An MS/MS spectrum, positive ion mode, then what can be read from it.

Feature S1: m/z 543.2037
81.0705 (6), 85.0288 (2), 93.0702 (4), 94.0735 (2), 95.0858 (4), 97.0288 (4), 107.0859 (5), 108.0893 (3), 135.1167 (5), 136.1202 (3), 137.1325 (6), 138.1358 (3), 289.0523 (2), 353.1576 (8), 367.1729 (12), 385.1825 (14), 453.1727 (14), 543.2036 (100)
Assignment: Tentative composition C23H36NaO13+. Observed at 191 s.
Assigned peaks: 81.0705 = C6H9+; 85.0288 = C4H5O2+; 93.0702 = C7H9+; 95.0858 = C7H11+; 97.0288 = C5H5O2+; 107.0859 = C8H11+; 135.1167 = C10H15+; 137.1325 = C10H17+; 353.1576 = C16H26NaO7+; 367.1729 = C17H28NaO7+; 453.1727 = C20H30NaO10+ loss of C3H6O3; 543.2036 = precursor

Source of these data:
Species: Stachytarpheta cayennensis
Acquired on: Q Exactive
Sample: method: C18 reverse phase, positive mode, Q Exactive; material: plant; latitude and longitude as deposited: 21.59 N, 157.96 W; extract: methanol-water (4:1)
Study: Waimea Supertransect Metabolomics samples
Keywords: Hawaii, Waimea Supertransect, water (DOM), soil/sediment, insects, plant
